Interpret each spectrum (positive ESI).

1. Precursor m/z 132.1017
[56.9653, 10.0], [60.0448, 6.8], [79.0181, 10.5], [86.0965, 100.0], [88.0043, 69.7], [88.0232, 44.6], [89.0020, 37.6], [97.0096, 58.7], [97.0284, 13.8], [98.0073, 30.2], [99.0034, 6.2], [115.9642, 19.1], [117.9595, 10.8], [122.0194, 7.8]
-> Ion formula C6H14NO2+; adduct and structure open. A better scan would help confirm this. Much of the strong signal is not assigned to this ion. Retention time: 318 s.

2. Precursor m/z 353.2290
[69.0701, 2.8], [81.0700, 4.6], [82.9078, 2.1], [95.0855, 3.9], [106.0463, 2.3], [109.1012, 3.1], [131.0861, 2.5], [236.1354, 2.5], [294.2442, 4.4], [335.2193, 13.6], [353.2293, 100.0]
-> Ion formula probably C18H34NaO5+. Confidence 0.71. Retention time: 305 s.
Assigned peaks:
69.0701 = C5H9+
81.0700 = C6H9+
95.0855 = C7H11+
109.1012 = C8H13+
131.0861 = C10H11+
335.2193 = C18H32NaO4+ (loss of H2O)
353.2293 = precursor

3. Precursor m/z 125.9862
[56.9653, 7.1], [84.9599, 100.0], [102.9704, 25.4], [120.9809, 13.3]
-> Probably not a sample metabolite as such: calcium adduct ion, CaC3H4NO2+. Confidence 0.65. Retention time: 297 s.

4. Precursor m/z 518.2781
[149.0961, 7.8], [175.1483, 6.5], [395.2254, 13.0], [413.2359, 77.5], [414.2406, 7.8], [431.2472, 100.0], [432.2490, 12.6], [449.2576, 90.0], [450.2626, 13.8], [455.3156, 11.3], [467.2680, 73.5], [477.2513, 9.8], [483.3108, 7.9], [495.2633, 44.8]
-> Formula candidates: C25H44NO8S+, score 0.35. Retention time: 319 s.

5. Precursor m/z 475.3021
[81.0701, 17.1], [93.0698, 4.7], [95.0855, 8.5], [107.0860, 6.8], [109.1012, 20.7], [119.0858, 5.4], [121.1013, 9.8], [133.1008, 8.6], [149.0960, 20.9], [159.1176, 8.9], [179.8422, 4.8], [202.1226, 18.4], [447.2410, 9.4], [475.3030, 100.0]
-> Ion formula probably C24H45NO6P+. The selected precursor is its M+1 isotope peak. Confidence 0.52. Retention time: 317 s.

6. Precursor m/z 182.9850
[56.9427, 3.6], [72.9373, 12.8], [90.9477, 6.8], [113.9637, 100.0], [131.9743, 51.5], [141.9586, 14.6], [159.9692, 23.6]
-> Likely inorganic or metal-containing ion. Confidence 0.80. Retention time: 315 s.

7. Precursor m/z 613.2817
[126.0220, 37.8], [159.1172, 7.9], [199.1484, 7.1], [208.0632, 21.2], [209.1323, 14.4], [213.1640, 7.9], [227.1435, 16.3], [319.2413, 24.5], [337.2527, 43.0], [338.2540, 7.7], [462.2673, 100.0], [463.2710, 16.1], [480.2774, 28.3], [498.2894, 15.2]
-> Tentatively 3-Sulfocholyltaurine, CC(CCC(=O)NCCS(=O)(=O)O)C1CCC2C3C(O)CC4CC(OS(=O)(=O)O)CCC4(C)C3CC(O)C12C or a related isomer (C26H45NO10S2, [M+NH4]+). Confidence 0.52. Retention time: 312 s.
Assigned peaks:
126.0220 = C2H8NO3S+
159.1172 = C12H15+
199.1484 = C15H19+
213.1640 = C16H21+
227.1435 = C16H19O+
498.2894 = C23H48NO6S2+ (loss of C3HNO4)
Possible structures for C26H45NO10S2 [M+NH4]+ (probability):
3-Sulfocholyltaurine, CC(CCC(=O)NCCS(=O)(=O)O)C1CCC2C3C(O)CC4CC(OS(=O)(=O)O)CCC4(C)C3CC(O)C12C: 28%
CC(CCC(=O)NCCS(=O)(=O)O)C1CCC2C3C(OS(=O)(=O)O)CC4CC(O)CCC4(C)C3CC(O)C12C: 14%
CC(CCC(=O)NCCS(=O)(=O)O)C1CCC2C3C(O)CC4CC(O)CCC4(C)C3CC(OS(=O)(=O)O)C12C (in silico): 3%
something else: 55%

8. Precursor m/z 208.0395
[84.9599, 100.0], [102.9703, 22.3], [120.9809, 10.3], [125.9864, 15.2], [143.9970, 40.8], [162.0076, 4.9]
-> Probably not a sample metabolite as such: calcium adduct ion, CaC7H10N3O2+. Confidence 0.80. Retention time: 309 s.

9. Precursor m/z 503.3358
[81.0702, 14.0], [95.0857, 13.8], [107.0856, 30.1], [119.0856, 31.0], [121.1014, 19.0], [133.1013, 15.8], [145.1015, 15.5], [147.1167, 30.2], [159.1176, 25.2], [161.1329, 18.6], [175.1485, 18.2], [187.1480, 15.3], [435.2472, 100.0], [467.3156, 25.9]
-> Ion formula C30H47O6+; adduct and structure open. Confidence 1.00. Retention time: 309 s.
Assigned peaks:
81.0702 = C6H9+
95.0857 = C7H11+
107.0856 = C8H11+
119.0856 = C9H11+
121.1014 = C9H13+
133.1013 = C10H13+
145.1015 = C11H13+
147.1167 = C11H15+
159.1176 = C12H15+
161.1329 = C12H17+
175.1485 = C13H19+
187.1480 = C14H19+
467.3156 = C30H43O4+ (loss of 2 H2O)
Possible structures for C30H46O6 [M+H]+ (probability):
Medicagenic acid, CC1(C)CCC2(C(=O)O)CCC3(C)C(=CCC4C5(C)CC(O)C(O)C(C)(C(=O)O)C5CCC43C)C2C1: 20%
ilexgeninA, CC1CCC2(C(=O)O)CCC3(C)C(=CCC4C5(C)CCC(O)C(C)(C(=O)O)C5CCC43C)C2C1(C)O: 6%
Esculentic acid (Phytolacca), CC1(C(=O)O)CCC2(C(=O)O)CCC3(C)C(=CCC4C5(C)CCC(O)C(C)(CO)C5CCC43C)C2C1: 4%
something else: 70%

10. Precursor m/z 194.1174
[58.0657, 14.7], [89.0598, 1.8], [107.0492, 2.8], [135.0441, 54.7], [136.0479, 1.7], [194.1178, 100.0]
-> [M]+ of C11H16NO2; best candidate, uncertain: (4-carboxyphenyl)methyl-trimethylazanium, C[N+](C)(C)Cc1ccc(C(=O)O)cc1. Confidence 0.58. Retention time: 309 s.
Assigned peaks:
58.0657 = C3H8N+ (loss of C8H8O2)
107.0492 = C7H7O+ (loss of C4H9NO)
135.0441 = C8H7O2+ (loss of C3H9N)
194.1178 = precursor
Possible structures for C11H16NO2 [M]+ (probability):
(4-carboxyphenyl)methyl-trimethylazanium, C[N+](C)(C)Cc1ccc(C(=O)O)cc1: 58%
(3-carboxyphenyl)methyl-trimethylazanium, C[N+](C)(C)Cc1cccc(C(=O)O)c1: 6%
something else: 36%

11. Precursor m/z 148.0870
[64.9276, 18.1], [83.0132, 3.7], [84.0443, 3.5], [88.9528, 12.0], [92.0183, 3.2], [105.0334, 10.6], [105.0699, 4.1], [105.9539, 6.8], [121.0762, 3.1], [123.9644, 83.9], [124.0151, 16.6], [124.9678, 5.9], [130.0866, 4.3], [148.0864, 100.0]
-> Ion formula probably C8H10N3+. Another ion of the same compound would help confirm this. Retention time: 313 s.

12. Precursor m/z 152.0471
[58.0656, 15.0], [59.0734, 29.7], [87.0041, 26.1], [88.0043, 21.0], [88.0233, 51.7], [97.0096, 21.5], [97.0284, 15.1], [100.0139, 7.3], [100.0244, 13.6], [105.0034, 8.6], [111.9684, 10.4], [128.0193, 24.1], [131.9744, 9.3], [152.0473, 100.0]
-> Ion formula C6H11KNO+; adduct and structure open. Another ion of the same compound would help confirm this. Retention time: 310 s.

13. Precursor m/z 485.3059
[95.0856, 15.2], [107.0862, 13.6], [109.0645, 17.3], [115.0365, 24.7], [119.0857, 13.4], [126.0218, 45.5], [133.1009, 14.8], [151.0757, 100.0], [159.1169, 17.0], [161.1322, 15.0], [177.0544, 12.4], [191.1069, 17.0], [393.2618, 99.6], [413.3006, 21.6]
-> Low-mass fragments fit 161.1322 C12H17+, 159.1169 C12H15+, 133.1009 C10H13+, 119.0857 C9H11+, 107.0862 C8H11+, 95.0856 C7H11+. Retention time: 314 s.

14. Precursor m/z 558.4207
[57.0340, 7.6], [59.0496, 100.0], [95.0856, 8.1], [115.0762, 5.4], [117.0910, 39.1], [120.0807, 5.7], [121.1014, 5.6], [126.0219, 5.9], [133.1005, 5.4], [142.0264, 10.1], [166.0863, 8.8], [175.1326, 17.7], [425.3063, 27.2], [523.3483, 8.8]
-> Likely PPG (9), CC(O)COC(C)COC(C)COC(C)COC(C)COC(C)COC(C)COC(C)COC(C)CO (C27H56O10, [M+NH4]+). Confidence 0.73. Retention time: 298 s.
Assigned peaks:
57.0340 = C3H5O+
59.0496 = C3H7O+
95.0856 = C7H11+
115.0762 = C6H11O2+
117.0910 = C6H13O2+
121.1014 = C9H13+
133.1005 = C10H13+
142.0264 = C6H6O4+•
166.0863 = C9H12NO2+
175.1326 = C9H19O3+
Possible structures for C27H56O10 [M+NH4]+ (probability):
PPG (9), CC(O)COC(C)COC(C)COC(C)COC(C)COC(C)COC(C)COC(C)COC(C)CO: 73%
something else: 27%

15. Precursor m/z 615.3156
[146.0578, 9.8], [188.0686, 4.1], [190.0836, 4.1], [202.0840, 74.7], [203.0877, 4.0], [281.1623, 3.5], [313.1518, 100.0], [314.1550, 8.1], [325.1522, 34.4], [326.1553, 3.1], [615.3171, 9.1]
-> Likely Urobilinogen, CCC1=C(C)C(Cc2[nH]c(Cc3[nH]c(CC4NC(=O)C(C)=C4CC)c(C)c3CCC(=O)O)c(CCC(=O)O)c2C)NC1=O (C33H44N4O6, [M+Na]+). Likely class: Tetrapyrroles and derivatives. Confidence 0.74. Retention time: 306 s.
Assigned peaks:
146.0578 = C7H9NNaO+
188.0686 = C9H11NNaO2+
190.0836 = C9H13NNaO2+
202.0840 = C10H13NNaO2+
615.3171 = precursor
Possible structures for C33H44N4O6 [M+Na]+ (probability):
Urobilinogen, CCC1=C(C)C(Cc2[nH]c(Cc3[nH]c(CC4NC(=O)C(C)=C4CC)c(C)c3CCC(=O)O)c(CCC(=O)O)c2C)NC1=O: 74%
CCC1=C(C)C(Cc2[nH]c(Cc3[nH]c(CC4NC(=O)C(CC)=C4C)c(C)c3CCC(=O)O)c(CCC(=O)O)c2C)NC1=O: 8%
something else: 18%

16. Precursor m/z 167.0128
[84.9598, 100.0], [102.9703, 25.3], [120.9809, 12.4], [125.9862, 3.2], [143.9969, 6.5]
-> Likely inorganic or metal-containing ion. Confidence 0.80. Retention time: 319 s.

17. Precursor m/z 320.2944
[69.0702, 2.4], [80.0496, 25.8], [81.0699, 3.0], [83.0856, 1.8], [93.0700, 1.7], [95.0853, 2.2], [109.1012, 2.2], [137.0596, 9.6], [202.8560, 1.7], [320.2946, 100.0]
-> Likely formula C21H38NO ([M]+, ion C21H38NO+). A better scan would help confirm this. Confidence 0.79. Retention time: 309 s.
Assigned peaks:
69.0702 = C5H9+
80.0496 = C5H6N+
81.0699 = C6H9+
83.0856 = C6H11+
93.0700 = C7H9+
95.0853 = C7H11+
109.1012 = C8H13+
320.2946 = precursor
Possible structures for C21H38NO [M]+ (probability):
16-pyridin-1-ium-1-ylhexadecan-1-ol, OCCCCCCCCCCCCCCCC[n+]1ccccc1: 15%
something else: 85%

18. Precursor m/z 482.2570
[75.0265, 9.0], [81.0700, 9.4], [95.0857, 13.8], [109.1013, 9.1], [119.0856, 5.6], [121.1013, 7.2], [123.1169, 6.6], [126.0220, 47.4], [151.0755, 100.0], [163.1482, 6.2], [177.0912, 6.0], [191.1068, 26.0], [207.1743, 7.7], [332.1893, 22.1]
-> Likely formula C25H39NO6S ([M+H]+, ion C25H40NO6S+). Confidence 0.79. Retention time: 303 s.
Assigned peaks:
75.0265 = C3H7S+
81.0700 = C6H9+
95.0857 = C7H11+
109.1013 = C8H13+
119.0856 = C9H11+
121.1013 = C9H13+
123.1169 = C9H15+
126.0220 = C2H8NO3S+
151.0755 = C9H11O2+
163.1482 = C12H19+
177.0912 = C11H13O2+
191.1068 = C12H15O2+
207.1743 = C14H23O+
332.1893 = C16H30NO4S+ (loss of C9H10O2)
Possible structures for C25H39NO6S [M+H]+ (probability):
CC(=CCCC1(C)CCc2cc(O)c(C)c(C)c2O1)CCCC(C)C(=O)NCCS(=O)(=O)O (in silico): 15%
something else: 85%

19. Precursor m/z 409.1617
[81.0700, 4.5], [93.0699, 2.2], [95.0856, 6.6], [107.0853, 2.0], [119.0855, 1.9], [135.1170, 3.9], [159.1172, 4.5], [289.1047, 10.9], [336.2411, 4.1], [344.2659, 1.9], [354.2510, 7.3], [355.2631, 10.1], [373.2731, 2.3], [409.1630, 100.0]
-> Low-mass fragments fit 159.1172 C12H15+, 135.1170 C10H15+, 119.0855 C9H11+, 107.0853 C8H11+, 95.0856 C7H11+, 93.0699 C7H9+, 81.0700 C6H9+. Retention time: 298 s.

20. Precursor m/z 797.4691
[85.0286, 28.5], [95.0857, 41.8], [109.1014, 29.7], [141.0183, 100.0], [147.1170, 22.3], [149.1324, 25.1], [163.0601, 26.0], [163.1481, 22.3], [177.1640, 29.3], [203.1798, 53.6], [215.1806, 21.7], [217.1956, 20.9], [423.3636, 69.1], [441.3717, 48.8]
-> Tentatively Soyasaponin III, CC1(C)CC(O)C2(C)CCC3(C)C(=CCC4C5(C)CCC(OC6OC(C(=O)O)C(O)C(O)C6OC6OC(CO)C(O)C(O)C6O)C(C)(CO)C5CCC43C)C2C1 or a related isomer (C42H68O14, [M+H]+). Confidence 0.52. Retention time: 306 s.
Assigned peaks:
85.0286 = C4H5O2+
95.0857 = C7H11+
109.1014 = C8H13+
141.0183 = C6H5O4+
147.1170 = C11H15+
149.1324 = C11H17+
163.0601 = C6H11O5+
163.1481 = C12H19+
177.1640 = C13H21+
203.1798 = C15H23+
215.1806 = C16H23+
217.1956 = C16H25+
423.3636 = C30H47O+
441.3717 = C30H49O2+
Possible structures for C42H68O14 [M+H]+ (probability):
Soyasaponin III, CC1(C)CC(O)C2(C)CCC3(C)C(=CCC4C5(C)CCC(OC6OC(C(=O)O)C(O)C(O)C6OC6OC(CO)C(O)C(O)C6O)C(C)(CO)C5CCC43C)C2C1: 29%
something else: 71%

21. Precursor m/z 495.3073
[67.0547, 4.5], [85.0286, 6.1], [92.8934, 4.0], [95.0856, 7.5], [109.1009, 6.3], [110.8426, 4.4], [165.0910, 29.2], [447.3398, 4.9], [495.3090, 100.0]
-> Likely formula C29H44O5 ([M+Na]+, ion C29H44NaO5+). Another ion of the same compound would help confirm this. Confidence 0.79. Retention time: 313 s.
Assigned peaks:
67.0547 = C5H7+
85.0286 = C4H5O2+
95.0856 = C7H11+
109.1009 = C8H13+
165.0910 = C10H13O2+
495.3090 = precursor

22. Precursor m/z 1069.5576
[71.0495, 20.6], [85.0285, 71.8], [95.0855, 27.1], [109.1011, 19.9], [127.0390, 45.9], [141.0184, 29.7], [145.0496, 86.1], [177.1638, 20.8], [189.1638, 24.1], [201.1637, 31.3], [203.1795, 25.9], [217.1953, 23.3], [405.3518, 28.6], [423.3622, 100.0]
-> Likely Soyasaponin bg, CC1=C(O)C(=O)CC(OC2CC(C)(C)CC3C4=CCC5C6(C)CCC(OC7OC(C(=O)O)C(O)C(O)C7OC7OC(CO)C(O)C(O)C7OC7OC(C)C(O)C(O)C7O)C(C)(CO)C6CCC5(C)C4(C)CCC23C)O1 or a close isomer (C54H84O21, [M+H]+). Confidence 0.89. Retention time: 317 s.
Assigned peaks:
71.0495 = C4H7O+
85.0285 = C4H5O2+
95.0855 = C7H11+
109.1011 = C8H13+
127.0390 = C6H7O3+
141.0184 = C6H5O4+
145.0496 = C6H9O4+
177.1638 = C13H21+
189.1638 = C14H21+
201.1637 = C15H21+
203.1795 = C15H23+
217.1953 = C16H25+
405.3518 = C30H45+
423.3622 = C30H47O+
Possible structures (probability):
Soyasaponin bg, CC1=C(O)C(=O)CC(OC2CC(C)(C)CC3C4=CCC5C6(C)CCC(OC7OC(C(=O)O)C(O)C(O)C7OC7OC(CO)C(O)C(O)C7OC7OC(C)C(O)C(O)C7O)C(C)(CO)C6CCC5(C)C4(C)CCC23C)O1 as [M+H]+: 21%
Primulic acid, CC1OC(OC2C(OC3CCC4(C)C(CCC5(C)C4CC=C4C6CC(C)(C)CCC6(CO)C(O)CC45C)C3(C)C)OC(C(=O)O)C(OC3OC(COC4OC(CO)C(O)C(O)C4O)C(O)C(O)C3O)C2O)C(O)C(O)C1O as [M+H-2H2O]+: 3%
something else: 76%

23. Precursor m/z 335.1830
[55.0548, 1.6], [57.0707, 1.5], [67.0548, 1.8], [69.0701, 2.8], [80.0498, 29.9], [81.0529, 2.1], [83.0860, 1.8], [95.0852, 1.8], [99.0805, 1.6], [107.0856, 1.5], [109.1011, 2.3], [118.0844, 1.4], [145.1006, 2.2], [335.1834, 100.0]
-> Ion formula C17H28NaO5+; adduct and structure open. Another ion of the same compound would help confirm this. Retention time: 300 s.

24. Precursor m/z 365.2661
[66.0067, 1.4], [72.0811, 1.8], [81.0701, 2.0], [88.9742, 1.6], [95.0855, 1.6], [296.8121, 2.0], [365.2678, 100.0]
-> Ion formula probably C20H38NaO4+. Another ion of the same compound would help confirm this. Retention time: 316 s.

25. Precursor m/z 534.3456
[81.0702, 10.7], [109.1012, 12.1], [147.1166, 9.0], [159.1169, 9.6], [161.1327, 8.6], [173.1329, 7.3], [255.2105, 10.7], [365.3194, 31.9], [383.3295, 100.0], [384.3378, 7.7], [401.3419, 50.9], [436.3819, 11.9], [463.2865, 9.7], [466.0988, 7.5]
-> Ion formula C27H52NO7S+; adduct and structure open. A better scan would help confirm this. Retention time: 313 s.

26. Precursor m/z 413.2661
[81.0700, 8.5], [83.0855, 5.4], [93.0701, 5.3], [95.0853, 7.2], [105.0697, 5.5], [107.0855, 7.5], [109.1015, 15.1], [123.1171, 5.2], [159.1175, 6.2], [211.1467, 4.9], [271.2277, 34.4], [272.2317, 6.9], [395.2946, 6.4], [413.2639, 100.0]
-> Ion formula probably C24H38NaO4+. A better scan would help confirm this. Confidence 0.86. Retention time: 306 s.
Assigned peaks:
81.0700 = C6H9+
83.0855 = C6H11+
93.0701 = C7H9+
95.0853 = C7H11+
105.0697 = C8H9+
107.0855 = C8H11+
109.1015 = C8H13+
123.1171 = C9H15+
159.1175 = C12H15+
271.2277 = C16H31O3+ (loss of C8H7NaO)
413.2639 = precursor
Possible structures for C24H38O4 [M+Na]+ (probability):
Apocholic acid, CC(CCC(=O)O)C1CCC2=C3CCC4CC(O)CCC4(C)C3CC(O)C21C: 8%
CC(CCC(=O)O)C1CCC2C3CC(=O)C4CC(O)CCC4(C)C3CCC12C: 7%
3beta,19-Dihydroxychol-5-en-24-oic Acid, CC(CCC(=O)O)C1CCC2C3CC=C4CC(O)CCC4(CO)C3CCC12C: 4%
something else: 81%

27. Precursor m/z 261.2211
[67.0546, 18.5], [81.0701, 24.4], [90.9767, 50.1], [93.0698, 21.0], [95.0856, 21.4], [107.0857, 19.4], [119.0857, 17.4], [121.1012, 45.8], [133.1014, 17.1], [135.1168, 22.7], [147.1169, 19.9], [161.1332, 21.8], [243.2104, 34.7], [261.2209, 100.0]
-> Ion formula C18H29O+; adduct and structure open. Confidence 1.00. Retention time: 318 s.
Assigned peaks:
67.0546 = C5H7+ (loss of C13H22O)
81.0701 = C6H9+ (loss of C12H20O)
93.0698 = C7H9+ (loss of C11H20O)
95.0856 = C7H11+ (loss of C11H18O)
107.0857 = C8H11+ (loss of C10H18O)
119.0857 = C9H11+ (loss of C9H18O)
121.1012 = C9H13+ (loss of C9H16O)
133.1014 = C10H13+ (loss of C8H16O)
135.1168 = C10H15+ (loss of C8H14O)
147.1169 = C11H15+ (loss of C7H14O)
161.1332 = C12H17+ (loss of C6H12O)
243.2104 = C18H27+ (loss of H2O)
261.2209 = precursor

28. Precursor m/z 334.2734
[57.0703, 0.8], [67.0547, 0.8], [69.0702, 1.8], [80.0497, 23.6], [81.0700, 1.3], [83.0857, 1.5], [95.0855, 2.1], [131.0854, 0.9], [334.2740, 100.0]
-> Likely 16-pyridin-1-ium-1-ylhexadecanoic acid, O=C(O)CCCCCCCCCCCCCCC[n+]1ccccc1 or a close isomer (C21H36NO2, [M]+). Confidence 0.71. Retention time: 299 s.
Assigned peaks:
69.0702 = C5H9+
80.0497 = C5H6N+
81.0700 = C6H9+
83.0857 = C6H11+
95.0855 = C7H11+
334.2740 = precursor
Possible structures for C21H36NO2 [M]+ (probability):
16-pyridin-1-ium-1-ylhexadecanoic acid, O=C(O)CCCCCCCCCCCCCCC[n+]1ccccc1: 71%
something else: 29%

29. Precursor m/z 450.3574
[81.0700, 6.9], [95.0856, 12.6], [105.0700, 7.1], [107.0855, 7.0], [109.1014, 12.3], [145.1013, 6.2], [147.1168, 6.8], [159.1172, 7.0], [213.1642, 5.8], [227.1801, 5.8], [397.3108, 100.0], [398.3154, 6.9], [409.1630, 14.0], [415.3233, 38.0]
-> Likely formula C27H44O4 ([M+NH4]+, ion C27H48NO4+). Likely class: Steroids and steroid derivatives. Confidence 0.87. Retention time: 300 s.
Assigned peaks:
81.0700 = C6H9+
95.0856 = C7H11+
105.0700 = C8H9+
107.0855 = C8H11+
109.1014 = C8H13+
145.1013 = C11H13+
147.1168 = C11H15+
159.1172 = C12H15+
213.1642 = C16H21+
227.1801 = C17H23+
397.3108 = C27H41O2+ (loss of 2 H2O + NH3)
415.3233 = C27H43O3+ (loss of H2O + NH3)
Possible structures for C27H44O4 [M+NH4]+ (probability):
3beta,7alpha-Dihydroxy-5-cholestenoate, CC(CCCC(C)C1CCC2C3C(O)C=C4CC(O)CCC4(C)C3CCC12C)C(=O)O: 17%
CC(CCCC(C)C1CCC2C3=CCC4CC(O)CCC4(C)C3CC(O)C21C)C(=O)O (in silico): 3%
something else: 80%
